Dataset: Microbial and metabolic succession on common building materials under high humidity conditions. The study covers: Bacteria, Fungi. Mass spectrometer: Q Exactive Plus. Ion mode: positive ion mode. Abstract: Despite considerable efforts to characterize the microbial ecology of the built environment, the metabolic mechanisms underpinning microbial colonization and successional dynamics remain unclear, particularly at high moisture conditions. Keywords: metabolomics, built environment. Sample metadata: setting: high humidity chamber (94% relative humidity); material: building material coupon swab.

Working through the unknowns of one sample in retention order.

Scan(id="S1", z="1+", precursor_mz=598.3768, retention_time_s=541, mz=[581.0799, 390.7949, 357.3522, 328.2297, 289.1635, 272.1552, 271.1529, 231.1408, 189.0757, 171.0650, 165.0754, 147.0645, 143.1063, 129.0542, 125.0957, 111.0439, 99.0443, 97.1012, 85.0286, 83.0494, 81.0337, 79.0544, 69.0340, 61.0288, 55.0547, 55.0184], relInt=[0.04, 0.04, 0.04, 0.04, 0.16, 0.06, 1.00, 0.04, 0.19, 0.05, 0.19, 0.28, 0.16, 0.65, 0.76, 0.35, 0.14, 0.28, 0.05, 0.31, 0.08, 0.04, 0.39, 0.03, 0.07, 0.17], label=["", "", "", "", "C14H25O6+", "", "C14H23O5+", "", "C8H13O5+", "C8H11O4+", "C6H13O5+", "C6H11O4+", "C8H15O2+", "C6H9O3+", "C8H13O+", "C6H7O2+", "C5H7O2+", "C7H13+", "C4H5O2+", "C5H7O+", "C5H5O+", "", "C4H5O+", "", "C4H7+", "C3H3O+"])
Interpretation: Tentative composition C28H56NO12+.
Structure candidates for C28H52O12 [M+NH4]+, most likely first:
14% alpha,alpha'-Trehalose 6-palmitate, CCCCCCCCCCCCCCCC(=O)OCC1OC(OC2OC(CO)C(O)C(O)C2O)C(O)C(O)C1O
12% CCCCCCCCCCCCCCCC(=O)OCC1OC(OC2(CO)OC(CO)C(O)C2O)C(O)C(O)C1O
7% CCCCCCCCCCCCCCCC(=O)OCC1OC(CO)(OC2OC(CO)C(O)C(O)C2O)C(O)C1O
6% 2-O-hexadecanoyl-alpha,alpha-trehalose, CCCCCCCCCCCCCCCC(=O)OC1C(OC2OC(CO)C(O)C(O)C2O)OC(CO)C(O)C1O
4% CCCCCCCCCCCCCCCC(=O)OC1OC(COC2OC(CO)C(O)C(O)C2O)C(O)C(O)C1O
57% none of these

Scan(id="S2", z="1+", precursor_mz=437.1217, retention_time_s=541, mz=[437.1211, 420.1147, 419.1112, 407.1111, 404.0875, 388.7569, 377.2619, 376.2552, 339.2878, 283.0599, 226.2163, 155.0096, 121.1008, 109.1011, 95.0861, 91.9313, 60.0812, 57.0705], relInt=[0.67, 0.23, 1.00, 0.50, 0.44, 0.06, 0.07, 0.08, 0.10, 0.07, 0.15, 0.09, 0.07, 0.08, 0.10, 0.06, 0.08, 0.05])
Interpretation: Candidate ion formulas, none certain: C24H21O8+ 0.90. If C24H21O8+: fragment formulas: 419.1112 C24H19O7+, 407.1111 C23H19O7+, 283.0599 C16H11O5+, 121.1008 C9H13+, 109.1011 C8H13+, 95.0861 C7H11+, 57.0705 C4H9+. Neutral losses: H2O to 419.1112, CH2O to 407.1111.

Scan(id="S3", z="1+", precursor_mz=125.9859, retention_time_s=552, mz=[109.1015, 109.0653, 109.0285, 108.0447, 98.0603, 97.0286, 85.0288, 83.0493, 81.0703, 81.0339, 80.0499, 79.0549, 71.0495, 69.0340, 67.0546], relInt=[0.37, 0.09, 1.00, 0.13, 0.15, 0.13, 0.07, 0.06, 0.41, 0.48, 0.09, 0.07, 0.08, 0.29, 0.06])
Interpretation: No annotation.

Scan(id="S4", z="1+", precursor_mz=292.1893, retention_time_s=554, mz=[273.1843, 251.0548, 235.0235, 233.0808, 208.1351, 207.1375, 189.1272, 165.1271, 161.1315, 151.1113, 147.1162, 137.0964, 133.1009, 123.0803, 105.0699, 101.0595, 95.0858, 87.0632, 86.0604, 85.0651, 84.0366, 81.0700, 71.0856, 57.0706], relInt=[0.02, 0.03, 0.03, 0.25, 0.09, 0.97, 0.17, 0.04, 0.03, 0.03, 0.03, 0.02, 0.03, 0.33, 0.02, 0.02, 0.24, 0.02, 1.00, 0.14, 0.02, 0.03, 0.02, 0.20], label=["", "", "", "", "", "C13H19O2+", "C13H17O+", "C11H17O+", "", "", "", "", "", "C8H11O+", "", "", "C7H11+", "", "C4H8NO+", "C5H9O+", "", "", "", "C4H9+"])
Interpretation: Ion C17H26NO3+, likely [M+H]+ of C17H25NO3; structure open.

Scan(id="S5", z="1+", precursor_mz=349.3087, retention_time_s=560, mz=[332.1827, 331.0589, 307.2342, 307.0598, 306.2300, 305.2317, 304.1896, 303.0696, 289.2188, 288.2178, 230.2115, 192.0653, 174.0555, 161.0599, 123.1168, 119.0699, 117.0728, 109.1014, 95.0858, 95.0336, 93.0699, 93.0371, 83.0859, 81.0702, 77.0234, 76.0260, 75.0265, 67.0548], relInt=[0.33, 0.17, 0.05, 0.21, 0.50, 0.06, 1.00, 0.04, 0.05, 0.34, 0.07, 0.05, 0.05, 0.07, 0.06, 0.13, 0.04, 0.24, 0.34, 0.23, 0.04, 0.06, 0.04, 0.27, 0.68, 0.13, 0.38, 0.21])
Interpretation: Tentative composition C23H41O2+. Much of the strong signal is not assigned to this ion.

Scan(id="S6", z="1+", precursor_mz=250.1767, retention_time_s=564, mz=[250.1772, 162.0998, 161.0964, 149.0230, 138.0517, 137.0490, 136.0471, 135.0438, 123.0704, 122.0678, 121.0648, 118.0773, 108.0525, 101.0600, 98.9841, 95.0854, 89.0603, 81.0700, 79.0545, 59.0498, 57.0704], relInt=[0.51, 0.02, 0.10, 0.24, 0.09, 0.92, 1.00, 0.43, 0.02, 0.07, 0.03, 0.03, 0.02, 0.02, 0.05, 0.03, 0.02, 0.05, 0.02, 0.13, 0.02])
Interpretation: Composition C13H25NNaO2+; not identified further. Another ion of the same compound would help confirm this.

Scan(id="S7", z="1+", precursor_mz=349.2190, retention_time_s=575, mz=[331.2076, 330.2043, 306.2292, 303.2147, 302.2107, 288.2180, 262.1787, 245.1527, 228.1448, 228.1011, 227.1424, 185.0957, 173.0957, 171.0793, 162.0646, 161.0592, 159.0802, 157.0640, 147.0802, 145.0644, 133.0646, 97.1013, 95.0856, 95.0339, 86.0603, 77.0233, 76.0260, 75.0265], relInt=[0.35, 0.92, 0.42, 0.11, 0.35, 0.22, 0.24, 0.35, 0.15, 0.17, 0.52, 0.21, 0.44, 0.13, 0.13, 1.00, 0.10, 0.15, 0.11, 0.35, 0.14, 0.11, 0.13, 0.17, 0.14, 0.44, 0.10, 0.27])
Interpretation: Fragments with one fitting formula: 97.1013 C7H13+, 95.0856 C7H11+, 86.0603 C4H8NO+, 77.0233 C2H5O3+.

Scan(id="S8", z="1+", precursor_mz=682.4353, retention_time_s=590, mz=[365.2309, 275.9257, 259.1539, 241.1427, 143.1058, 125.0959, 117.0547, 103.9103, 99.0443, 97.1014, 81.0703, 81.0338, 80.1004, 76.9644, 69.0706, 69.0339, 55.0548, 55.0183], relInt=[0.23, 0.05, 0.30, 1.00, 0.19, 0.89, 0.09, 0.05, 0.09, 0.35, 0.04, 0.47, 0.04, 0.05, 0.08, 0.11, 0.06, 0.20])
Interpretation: Candidate ion formulas, none certain: C33H64NO13+ 0.60. If right, neutral C33H60O13, [M+NH4]+. If C33H64NO13+: peaks explained: 365.2309 C21H33O5+, 259.1539 C13H23O5+, 241.1427 C13H21O4+, 143.1058 C8H15O2+, 125.0959 C8H13O+, 117.0547 C5H9O3+, 99.0443 C5H7O2+, 97.1014 C7H13+, 81.0703 C6H9+, 81.0338 C5H5O+, 69.0706 C5H9+, 69.0339 C4H5O+, 55.0548 C4H7+, 55.0183 C3H3O+.

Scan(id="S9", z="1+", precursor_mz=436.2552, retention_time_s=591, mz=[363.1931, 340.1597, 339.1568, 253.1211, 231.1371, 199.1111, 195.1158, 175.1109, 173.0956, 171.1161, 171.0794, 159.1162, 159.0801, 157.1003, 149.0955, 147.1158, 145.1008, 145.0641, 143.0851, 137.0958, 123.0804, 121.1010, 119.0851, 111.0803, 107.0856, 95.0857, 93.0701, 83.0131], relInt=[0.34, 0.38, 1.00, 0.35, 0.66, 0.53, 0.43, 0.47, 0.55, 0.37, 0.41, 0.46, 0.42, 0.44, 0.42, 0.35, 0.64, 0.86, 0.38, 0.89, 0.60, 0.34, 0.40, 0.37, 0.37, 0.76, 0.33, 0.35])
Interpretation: Tentative composition C28H35O4+. The selected precursor is its M+1 isotope peak.

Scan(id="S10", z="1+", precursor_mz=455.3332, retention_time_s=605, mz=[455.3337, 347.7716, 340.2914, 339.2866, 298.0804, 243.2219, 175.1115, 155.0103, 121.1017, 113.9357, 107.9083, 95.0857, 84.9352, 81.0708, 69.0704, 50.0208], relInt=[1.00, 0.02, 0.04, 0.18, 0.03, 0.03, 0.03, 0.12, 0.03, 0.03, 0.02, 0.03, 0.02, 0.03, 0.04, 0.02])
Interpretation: Tentative composition C24H48NaO6+.

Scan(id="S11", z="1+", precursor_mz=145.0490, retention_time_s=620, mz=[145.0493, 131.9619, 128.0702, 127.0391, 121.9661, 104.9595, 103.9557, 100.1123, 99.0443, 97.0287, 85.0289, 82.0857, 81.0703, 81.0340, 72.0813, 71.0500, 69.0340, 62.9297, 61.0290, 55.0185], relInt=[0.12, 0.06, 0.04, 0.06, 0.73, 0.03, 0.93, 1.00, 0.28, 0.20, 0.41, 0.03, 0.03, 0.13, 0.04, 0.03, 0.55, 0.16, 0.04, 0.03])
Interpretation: Composition C6H9O4+; not identified further. Much of the strong signal is not assigned to this ion.

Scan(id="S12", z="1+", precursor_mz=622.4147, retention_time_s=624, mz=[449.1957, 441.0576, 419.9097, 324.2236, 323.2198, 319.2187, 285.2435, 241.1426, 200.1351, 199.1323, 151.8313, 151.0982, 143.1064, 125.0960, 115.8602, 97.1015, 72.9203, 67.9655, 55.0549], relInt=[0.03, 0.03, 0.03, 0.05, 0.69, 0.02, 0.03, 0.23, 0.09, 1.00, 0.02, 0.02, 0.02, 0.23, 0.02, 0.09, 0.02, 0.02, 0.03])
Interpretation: Fragments with one fitting formula: 125.0960 C8H13O+, 97.1015 C7H13+.

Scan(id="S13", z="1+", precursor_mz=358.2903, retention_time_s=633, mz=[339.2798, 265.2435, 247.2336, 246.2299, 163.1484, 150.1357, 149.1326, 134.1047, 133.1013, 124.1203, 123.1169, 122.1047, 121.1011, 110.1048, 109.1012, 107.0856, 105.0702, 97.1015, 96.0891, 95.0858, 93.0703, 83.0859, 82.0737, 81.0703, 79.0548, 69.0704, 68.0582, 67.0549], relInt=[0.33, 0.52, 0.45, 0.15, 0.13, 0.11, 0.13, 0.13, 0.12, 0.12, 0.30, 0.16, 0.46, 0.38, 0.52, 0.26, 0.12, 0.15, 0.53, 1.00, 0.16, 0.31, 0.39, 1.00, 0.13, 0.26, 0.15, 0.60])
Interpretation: Fragments with one fitting formula: 149.1326 C11H17+, 133.1013 C10H13+, 123.1169 C9H15+, 121.1011 C9H13+, 109.1012 C8H13+, 107.0856 C8H11+, 105.0702 C8H9+, 97.1015 C7H13+, 95.0858 C7H11+, 93.0703 C7H9+, 83.0859 C6H11+, 81.0703 C6H9+, 79.0548 C6H7+, 69.0704 C5H9+, 67.0549 C5H7+.

Scan(id="S14", z="1+", precursor_mz=322.1829, retention_time_s=635, mz=[322.1821, 305.1741, 304.1719, 199.7927, 192.0487, 151.0753, 97.1012, 83.9192], relInt=[1.00, 0.03, 0.32, 0.02, 0.03, 0.02, 0.03, 0.02], label=["C18H28NO2S+ precursor", "", "C18H26NOS+", "", "", "C9H11O2+", "C7H13+", ""])
Interpretation: Tentative composition C18H28NO2S+.
Structure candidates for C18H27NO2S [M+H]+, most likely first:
12% CN1C(=O)CCCCCC(O)CCCCSc2ccccc21 (in silico)
88% none of these

Scan(id="S15", z="1+", precursor_mz=127.0387, retention_time_s=648, mz=[127.0390, 113.9349, 109.1012, 109.0649, 109.0284, 97.0283, 83.0859, 82.9114, 82.0654, 81.0702, 81.0339, 69.0339, 67.0546, 63.9555, 60.0311], relInt=[0.32, 0.06, 0.29, 0.11, 1.00, 0.07, 0.06, 0.06, 0.15, 0.28, 0.49, 0.42, 0.07, 0.05, 0.05], label=["C6H7O3+ precursor", "", "", "", "C6H5O2+", "C5H5O2+", "", "", "", "", "C5H5O+", "C4H5O+", "", "", ""])
Interpretation: Composition C6H7O3+; not identified further. This scan alone may not settle the call.

Scan(id="S16", z="1+", precursor_mz=509.3244, retention_time_s=666, mz=[461.7075, 310.3007, 309.3794, 284.9595, 264.1663, 263.1634, 247.1682, 245.1541, 179.0693, 161.0596, 151.0387, 135.0440, 60.9715, 52.9421], relInt=[0.09, 0.08, 0.09, 0.09, 0.12, 0.66, 1.00, 0.55, 0.10, 0.15, 0.54, 0.13, 0.06, 0.05], label=["", "", "", "", "", "C16H23O3+", "C16H23O2+", "C16H21O2+", "C10H11O3+", "C10H9O2+", "C8H7O3+", "C8H7O2+", "", ""])
Interpretation: [M+H]+ of C32H44O5; best candidate, uncertain: Paecilospirone, CCCCCCCCC(=O)c1cccc2c1C(O)C(CCCCCCC)C1(OCc3c(O)cccc31)O2. Likely class: Benzene and substituted derivatives.
Structure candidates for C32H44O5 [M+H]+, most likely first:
56% Paecilospirone, CCCCCCCCC(=O)c1cccc2c1C(O)C(CCCCCCC)C1(OCc3c(O)cccc31)O2
44% none of these

Scan(id="S17", z="1+", precursor_mz=405.2527, retention_time_s=668, mz=[274.1814, 262.1792, 240.9143, 227.7510, 226.1338, 214.0528, 162.0545, 145.0835, 144.0805, 120.0201, 78.9141], relInt=[0.10, 0.14, 0.02, 0.02, 0.02, 0.02, 0.15, 0.03, 1.00, 0.02, 0.02], label=["", "C16H24NO2+", "", "", "", "", "C9H8NO2+", "", "C10H10N+", "", ""])
Interpretation: Ion C26H33N2O2+, likely [M+H]+ of C26H32N2O2; structure open.

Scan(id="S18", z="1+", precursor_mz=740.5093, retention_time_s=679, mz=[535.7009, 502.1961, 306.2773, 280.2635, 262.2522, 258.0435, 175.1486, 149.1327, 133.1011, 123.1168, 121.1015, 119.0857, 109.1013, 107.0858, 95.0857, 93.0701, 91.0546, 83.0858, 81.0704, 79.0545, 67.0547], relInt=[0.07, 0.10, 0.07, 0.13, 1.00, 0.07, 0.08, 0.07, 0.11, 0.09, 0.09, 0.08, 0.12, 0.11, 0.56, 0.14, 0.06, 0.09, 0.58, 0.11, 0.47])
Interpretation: Candidate ion formulas, none certain: C44H70NO8+ 0.11. Fragments with one fitting formula: 149.1327 C11H17+, 133.1011 C10H13+, 123.1168 C9H15+, 121.1015 C9H13+, 119.0857 C9H11+, 109.1013 C8H13+, 107.0858 C8H11+, 95.0857 C7H11+, 93.0701 C7H9+, 91.0546 C7H7+, 83.0858 C6H11+, 81.0704 C6H9+, 79.0545 C6H7+, 67.0547 C5H7+.

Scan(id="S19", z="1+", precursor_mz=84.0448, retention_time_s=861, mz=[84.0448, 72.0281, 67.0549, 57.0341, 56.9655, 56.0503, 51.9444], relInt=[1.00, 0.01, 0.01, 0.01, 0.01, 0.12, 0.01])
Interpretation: Neutral losses: CO to 56.0503. Fragments with one fitting formula: 57.0341 C3H5O+.
